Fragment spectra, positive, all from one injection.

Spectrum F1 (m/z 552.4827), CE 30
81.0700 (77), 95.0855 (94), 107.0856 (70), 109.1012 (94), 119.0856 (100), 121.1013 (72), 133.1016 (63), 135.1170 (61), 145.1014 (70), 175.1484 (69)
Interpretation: Low-mass fragments fit 145.1014 C11H13+, 135.1170 C10H15+, 133.1016 C10H13+, 121.1013 C9H13+, 119.0856 C9H11+, 109.1012 C8H13+, 107.0856 C8H11+, 95.0855 C7H11+, 81.0700 C6H9+. Formula: undetermined. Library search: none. The spectrum may be mixed. RT = 5.3 min

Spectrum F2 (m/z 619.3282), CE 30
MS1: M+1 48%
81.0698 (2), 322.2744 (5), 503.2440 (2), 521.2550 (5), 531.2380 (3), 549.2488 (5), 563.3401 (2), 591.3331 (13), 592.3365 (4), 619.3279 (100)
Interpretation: Losses from the precursor: CO to 591.3331. Low-mass fragments fit 81.0698 C6H9+. Formula: undetermined. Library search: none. RT = 5.4 min

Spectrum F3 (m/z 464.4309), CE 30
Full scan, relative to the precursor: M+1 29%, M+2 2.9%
57.0699 (27, C4H9+), 71.0856 (25, C5H11+), 85.1012 (18, C6H13+), 89.0597 (100), 133.0861 (47), 177.1121 (11), 195.1229 (21, C8H19O5+), 239.1499 (10), 419.3737 (73, C24H51O5+ (C2H7N lost)), 420.3790 (10)
Interpretation: Likely formula C26H54O5 ([M+NH4]+, ion C26H58NO5+). Estimated probability 0.77. RT = 5.4 min.
Ranked candidates for C26H54O5 [M+NH4]+: 2-[2-[2-(2-octadecoxyethoxy)ethoxy]ethoxy]ethanol, CCCCCCCCCCCCCCCCCCOCCOCCOCCOCCO: 0.44; something else: 0.56

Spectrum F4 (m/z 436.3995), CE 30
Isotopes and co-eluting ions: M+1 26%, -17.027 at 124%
57.0699 (31, C4H9+), 71.0856 (30, C5H11+), 85.1012 (19, C6H13+), 89.0597 (100), 133.0862 (41), 149.0234 (31), 177.1121 (11), 195.1228 (44, C8H19O5+), 419.3738 (59, C24H51O5+ (NH3 lost)), 420.3774 (8)
Interpretation: Tentatively 2-[2-[2-(2-hexadecoxyethoxy)ethoxy]ethoxy]ethanol, CCCCCCCCCCCCCCCCOCCOCCOCCOCCO or a related isomer (C24H50O5, [M+NH4]+). Estimated probability 0.52. RT = 5.4 min.
Ranked candidates for C24H50O5 [M+NH4]+: 2-[2-[2-(2-hexadecoxyethoxy)ethoxy]ethoxy]ethanol, CCCCCCCCCCCCCCCCOCCOCCOCCOCCO: 0.43; something else: 0.57

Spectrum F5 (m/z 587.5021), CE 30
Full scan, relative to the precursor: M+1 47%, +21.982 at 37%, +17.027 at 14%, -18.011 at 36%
69.0700 (50, C5H9+), 81.0699 (100, C6H9+), 95.0856 (100, C7H11+), 109.1013 (52, C8H13+), 121.1014 (56, C9H13+), 123.1169 (46, C9H15+), 135.1170 (45, C10H15+), 277.2167 (58, C18H29O2+), 306.2797 (43), 308.2958 (45)
Interpretation: Ion formula probably C38H67O4+. RT = 5.4 min

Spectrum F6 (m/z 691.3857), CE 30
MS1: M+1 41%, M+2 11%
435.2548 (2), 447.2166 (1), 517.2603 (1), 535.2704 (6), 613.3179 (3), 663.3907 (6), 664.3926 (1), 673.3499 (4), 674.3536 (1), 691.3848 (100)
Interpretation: Losses from the precursor: CO to 663.3907. Formula: undetermined. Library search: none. RT = 5.4 min

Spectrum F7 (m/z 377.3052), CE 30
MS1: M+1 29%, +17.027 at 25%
69.0699 (9, C5H9+), 71.0856 (3, C5H11+), 81.0699 (4, C6H9+), 83.0855 (4, C6H11+), 95.0854 (3, C7H11+), 123.0805 (7, C8H11O+), 179.1431 (30, C12H19O+ (C12H22O2 lost)), 321.2427 (5, C20H33O3+ (C4H8 lost)), 331.2633 (8, C22H35O2+ (C2H6O lost)), 377.3054 (100, precursor)
Interpretation: Likely formula C24H40O3 ([M+H]+, ion C24H41O3+). Estimated probability 0.84. RT = 5.4 min.
Ranked candidates for C24H40O3 [M+H]+: CCCCCc1oc(C=CCCCCCCCCC(=O)OCC)c(C)c1C (in silico): 0.16; something else: 0.84

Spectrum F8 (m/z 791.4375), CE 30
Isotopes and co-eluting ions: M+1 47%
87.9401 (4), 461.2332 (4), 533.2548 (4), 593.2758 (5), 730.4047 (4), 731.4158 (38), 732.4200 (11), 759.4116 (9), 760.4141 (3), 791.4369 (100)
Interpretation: Losses from the precursor: CH4O to 759.4116, C2H4O2 to 731.4158. Formula: undetermined. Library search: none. RT = 5.4 min

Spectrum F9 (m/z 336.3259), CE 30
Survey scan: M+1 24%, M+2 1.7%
69.0699 (40, C5H9+), 81.0699 (47, C6H9+), 83.0855 (39, C6H11+), 95.0855 (50, C7H11+), 97.1012 (37, C7H13+), 109.1011 (36, C8H13+), 123.1169 (22, C9H15+), 301.2891 (39, C22H37+ (H2O + NH3 lost)), 319.2996 (100, C22H39O+ (NH3 lost)), 336.3262 (88, precursor)
Interpretation: Tentatively the lipid FA 22:2 amide (C22H41NO, [M+H]+). Estimated probability 0.91. RT = 5.4 min

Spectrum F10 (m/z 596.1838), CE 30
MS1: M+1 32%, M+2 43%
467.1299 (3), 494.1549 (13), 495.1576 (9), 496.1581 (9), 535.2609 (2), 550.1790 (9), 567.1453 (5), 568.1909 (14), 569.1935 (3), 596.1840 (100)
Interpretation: Losses from the precursor: CH2O2 to 550.1790. Formula: undetermined. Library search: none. RT = 5.4 min

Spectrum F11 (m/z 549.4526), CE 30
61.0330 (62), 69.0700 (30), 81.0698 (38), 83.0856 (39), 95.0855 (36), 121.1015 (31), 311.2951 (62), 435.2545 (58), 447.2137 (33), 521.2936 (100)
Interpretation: Low-mass fragments fit 121.1015 C9H13+, 95.0855 C7H11+, 83.0856 C6H11+, 81.0698 C6H9+, 69.0700 C5H9+. Formula: undetermined. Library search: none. The spectrum may be mixed. RT = 5.4 min

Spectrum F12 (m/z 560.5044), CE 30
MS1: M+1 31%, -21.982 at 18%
60.0444 (15, C2H6NO+), 67.0543 (8, C5H7+), 81.0698 (14, C6H9+), 95.0855 (12, C7H11+), 121.1012 (11, C9H13+), 264.2683 (13, C18H34N+), 282.2793 (32, C18H36NO+), 542.4932 (100, C36H64NO2+ (H2O lost)), 543.4968 (23), 560.5063 (25, precursor)
Interpretation: Likely formula C36H65NO3 ([M+H]+, ion C36H66NO3+). Estimated probability 0.80. RT = 5.4 min

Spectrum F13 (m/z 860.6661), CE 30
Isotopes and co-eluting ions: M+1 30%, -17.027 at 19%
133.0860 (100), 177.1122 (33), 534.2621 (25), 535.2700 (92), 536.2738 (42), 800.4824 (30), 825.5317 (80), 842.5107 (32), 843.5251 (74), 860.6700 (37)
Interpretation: Low-mass fragments fit 133.0860 C6H13O3+. Formula: undetermined. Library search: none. RT = 5.4 min

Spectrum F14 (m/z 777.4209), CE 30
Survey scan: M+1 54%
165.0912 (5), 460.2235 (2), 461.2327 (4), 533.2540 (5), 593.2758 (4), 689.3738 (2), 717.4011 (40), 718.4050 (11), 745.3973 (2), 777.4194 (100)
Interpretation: Losses from the precursor: C2H4O2 to 717.4011. Low-mass fragments fit 165.0912 C10H13O2+. Formula: undetermined. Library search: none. RT = 5.4 min

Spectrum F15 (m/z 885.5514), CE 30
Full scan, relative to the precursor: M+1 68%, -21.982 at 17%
533.2557 (11, C33H33N4O3+), 547.2341 (100, C33H31N4O4+), 548.2372 (18), 579.2599 (16, C34H35N4O5+), 593.2756 (16, C35H37N4O5+), 606.2477 (22, C35H34N4O6+•), 607.2549 (90, C35H35N4O6+), 608.2586 (17), 857.5562 (9, C54H73N4O5+ (CO lost)), 885.5479 (67, precursor)
Interpretation: Tentatively Pheophytin-b, C=Cc1c(C)c2cc3nc(c4c5[nH]c(cc6nc(cc1[nH]2)C(C=O)=C6CC)c(C)c5C(=O)C4C(=O)OC)C(CCC(=O)OCC=C(C)CCCC(C)CCCC(C)CCCC(C)C)C3C or a related isomer (C55H72N4O6, [M+H]+). Class: Tetrapyrroles and derivatives. Estimated probability 0.63. RT = 5.4 min.
Ranked candidates for C55H72N4O6 [M+H]+: Pheophytin-b, C=Cc1c(C)c2cc3nc(c4c5[nH]c(cc6nc(cc1[nH]2)C(C=O)=C6CC)c(C)c5C(=O)C4C(=O)OC)C(CCC(=O)OCC=C(C)CCCC(C)CCCC(C)CCCC(C)C)C3C: 0.63; something else: 0.37

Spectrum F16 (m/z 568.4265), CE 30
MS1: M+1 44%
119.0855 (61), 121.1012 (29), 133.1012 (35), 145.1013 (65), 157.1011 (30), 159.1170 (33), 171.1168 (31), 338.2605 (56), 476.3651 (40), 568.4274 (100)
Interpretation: Low-mass fragments fit 171.1168 C13H15+, 159.1170 C12H15+, 157.1011 C12H13+, 145.1013 C11H13+, 133.1012 C10H13+, 121.1012 C9H13+, 119.0855 C9H11+. Formula candidates: C38H54N3O+, score 0.14. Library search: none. RT = 5.4 min

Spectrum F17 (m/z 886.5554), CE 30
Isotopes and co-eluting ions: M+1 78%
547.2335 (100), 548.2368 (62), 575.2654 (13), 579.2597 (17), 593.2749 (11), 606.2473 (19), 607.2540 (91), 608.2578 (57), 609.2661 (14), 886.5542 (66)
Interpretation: Tentatively Pheophytin-b, C=Cc1c(C)c2cc3nc(c4c5[nH]c(cc6nc(cc1[nH]2)C(C=O)=C6CC)c(C)c5C(=O)C4C(=O)OC)C(CCC(=O)OCC=C(C)CCCC(C)CCCC(C)CCCC(C)C)C3C or a related isomer (C55H72N4O6, [M+H]+). Class: Tetrapyrroles and derivatives. The selected precursor is its M+1 isotope peak. Estimated probability 0.61. RT = 5.4 min

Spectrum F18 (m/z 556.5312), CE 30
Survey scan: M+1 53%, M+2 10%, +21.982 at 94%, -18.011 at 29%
60.0444 (50, C2H6NO+), 81.0699 (20, C6H9+), 95.0854 (23, C7H11+), 264.2685 (29, C18H34N+), 277.2160 (23, C18H29O2+), 282.2792 (40, C18H36NO+), 300.2899 (36, C18H38NO2+), 538.5207 (100, C34H68NO3+ (H2O lost)), 539.5267 (17), 556.5295 (78, precursor)
Interpretation: Tentatively the lipid Cer 34:0;O3 (C34H69NO4, [M+H]+). Estimated probability 0.69. RT = 5.5 min

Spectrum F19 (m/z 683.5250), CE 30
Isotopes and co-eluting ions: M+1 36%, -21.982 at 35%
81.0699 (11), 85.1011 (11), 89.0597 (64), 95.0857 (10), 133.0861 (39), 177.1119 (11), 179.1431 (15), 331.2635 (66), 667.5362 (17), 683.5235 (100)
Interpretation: Low-mass fragments fit 133.0861 C6H13O3+, 95.0857 C7H11+, 89.0597 C4H9O2+, 85.1011 C6H13+, 81.0699 C6H9+. Formula: undetermined. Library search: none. RT = 5.5 min

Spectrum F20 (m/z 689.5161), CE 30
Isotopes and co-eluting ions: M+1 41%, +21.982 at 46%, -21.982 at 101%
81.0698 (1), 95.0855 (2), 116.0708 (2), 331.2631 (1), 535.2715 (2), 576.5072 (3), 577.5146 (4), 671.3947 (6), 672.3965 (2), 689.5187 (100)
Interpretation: Ion formula probably C36H74NaO10+. This ion alone may not settle the call. RT = 5.5 min

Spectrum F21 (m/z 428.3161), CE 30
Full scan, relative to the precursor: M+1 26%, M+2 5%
69.0700 (8, C5H9+), 81.0699 (10, C6H9+), 83.0855 (13, C6H11+), 95.0855 (12, C7H11+), 109.1011 (8, C8H13+), 120.0808 (90, C8H10N+), 165.0911 (25, C10H13O2+), 166.0557 (11), 166.0863 (100, C9H12NO2+), 364.2851 (11, C22H38NO3+ (C5H4 lost))
Interpretation: Likely formula C27H41NO3 ([M+H]+, ion C27H42NO3+). Estimated probability 0.89. RT = 5.5 min

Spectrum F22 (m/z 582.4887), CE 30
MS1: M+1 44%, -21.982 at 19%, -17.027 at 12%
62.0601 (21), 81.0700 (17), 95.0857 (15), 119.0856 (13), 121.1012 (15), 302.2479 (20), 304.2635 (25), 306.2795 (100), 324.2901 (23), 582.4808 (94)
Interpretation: Formula candidates: C38H64NO3+, score 0.76. If C38H64NO3+: fragment formulas: 324.2901 C20H38NO2+, 306.2795 C20H36NO+, 304.2635 C20H34NO+, 302.2479 C20H32NO+, 121.1012 C9H13+, 119.0856 C9H11+, 95.0857 C7H11+, 81.0700 C6H9+. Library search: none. RT = 5.5 min

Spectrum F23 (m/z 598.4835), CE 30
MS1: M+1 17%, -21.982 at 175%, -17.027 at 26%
67.0543 (19, C5H7+), 81.0699 (28, C6H9+), 95.0855 (25, C7H11+), 109.1012 (15, C8H13+), 304.2639 (21, C20H34NO+), 306.2793 (100, C20H36NO+), 318.2433 (18, C20H32NO2+), 320.2588 (57, C20H34NO2+), 561.5078 (12), 598.4807 (12, precursor)
Interpretation: Ion formula probably C38H64NO4+. This ion alone may not settle the call. Estimated probability 0.66. RT = 5.5 min

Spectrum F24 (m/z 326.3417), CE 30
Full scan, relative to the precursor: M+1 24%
71.0857 (1, C5H11+), 88.1118 (1, C5H14N+), 256.2637 (6, C16H34NO+ (C5H10 lost)), 326.3418 (100, precursor)
Interpretation: Likely formula C21H43NO ([M+H]+, ion C21H44NO+). Estimated probability 0.99. RT = 5.5 min.
Ranked candidates for C21H43NO [M+H]+: amylamine-C16:0, CCCCCCCCCCCCCCCC(=O)NCCCCC: 0.10; CCCCCCCCCCCCCCCC(=O)NCC(C)CC (in silico): 0.03; something else: 0.87

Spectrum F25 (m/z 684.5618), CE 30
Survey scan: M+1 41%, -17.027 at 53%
81.0699 (11, C6H9+), 85.1012 (18, C6H13+), 89.0597 (100), 95.0857 (9, C7H11+), 133.0862 (61), 177.1121 (20), 331.2637 (27, C22H35O2+), 332.2671 (13), 573.4886 (19), 667.5367 (22, C36H75O10+ (NH3 lost))
Interpretation: Tentatively CCCCCCCCCCCCCCCCCCOCCOCCOCCOCCOCCOCCOCCOCCOCCO or a related isomer (C36H74O10, [M+NH4]+). Estimated probability 0.52. RT = 5.5 min.
Ranked candidates for C36H74O10 [M+NH4]+: CCCCCCCCCCCCCCCCCCOCCOCCOCCOCCOCCOCCOCCOCCOCCO: 0.37; something else: 0.63

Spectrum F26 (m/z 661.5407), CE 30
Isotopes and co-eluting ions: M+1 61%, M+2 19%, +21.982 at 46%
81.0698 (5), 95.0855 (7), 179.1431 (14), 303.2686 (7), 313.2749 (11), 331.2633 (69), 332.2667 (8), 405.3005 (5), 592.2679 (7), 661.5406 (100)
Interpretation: Formula candidates: C41H73O6+, score 0.70. If right, neutral C41H72O6, [M+H]+. If C41H73O6+: assigned ions: 405.3005 C25H41O4+, 331.2633 C22H35O2+, 303.2686 C21H35O+, 179.1431 C12H19O+, 95.0855 C7H11+, 81.0698 C6H9+. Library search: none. RT = 5.5 min

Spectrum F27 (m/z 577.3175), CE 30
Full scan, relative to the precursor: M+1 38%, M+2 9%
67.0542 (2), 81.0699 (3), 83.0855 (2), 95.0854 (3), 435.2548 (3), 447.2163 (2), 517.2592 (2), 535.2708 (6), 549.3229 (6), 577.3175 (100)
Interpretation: Losses from the precursor: CO to 549.3229, C3H6 to 535.2708. Low-mass fragments fit 95.0854 C7H11+, 83.0855 C6H11+, 81.0699 C6H9+, 67.0542 C5H7+. Formula candidates: C36H41N4O3+, score 0.10. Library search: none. RT = 5.5 min

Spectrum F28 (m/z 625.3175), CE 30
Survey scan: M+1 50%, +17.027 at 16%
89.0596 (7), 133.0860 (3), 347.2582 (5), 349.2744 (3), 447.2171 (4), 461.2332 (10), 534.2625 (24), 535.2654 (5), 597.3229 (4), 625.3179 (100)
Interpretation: Losses from the precursor: CO to 597.3229. Low-mass fragments fit 133.0860 C6H13O3+, 89.0596 C4H9O2+. Formula: undetermined. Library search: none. RT = 5.5 min

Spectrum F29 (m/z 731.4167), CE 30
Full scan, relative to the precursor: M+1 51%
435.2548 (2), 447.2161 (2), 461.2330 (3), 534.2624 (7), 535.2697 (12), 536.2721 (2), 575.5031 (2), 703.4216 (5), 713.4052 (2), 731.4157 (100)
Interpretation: Losses from the precursor: H2O to 713.4052, CO to 703.4216. Formula candidates: C45H55N4O5+, score 0.30. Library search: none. RT = 5.5 min

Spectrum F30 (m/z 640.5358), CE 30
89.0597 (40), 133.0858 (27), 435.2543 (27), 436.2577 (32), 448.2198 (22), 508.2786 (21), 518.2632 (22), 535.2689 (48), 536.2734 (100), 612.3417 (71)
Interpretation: The ion is C34H74NO9+. This scan alone may not settle the call. The spectrum may be mixed. RT = 5.5 min

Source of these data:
Source: Medicago sativa (alfalfa silage)
Acquired on: Thermo Orbitrap Exploris 120
Material: alfalfa silage
Treatment: no inoculation (water spray control)
Method: positive mode
Run details: factor: No inoculation; chromatography: Reversed phase; Phenomenex Kinetex HILIC (50 x 2.1 mm, 2.6 μm); sample source: CK Silage
Dataset: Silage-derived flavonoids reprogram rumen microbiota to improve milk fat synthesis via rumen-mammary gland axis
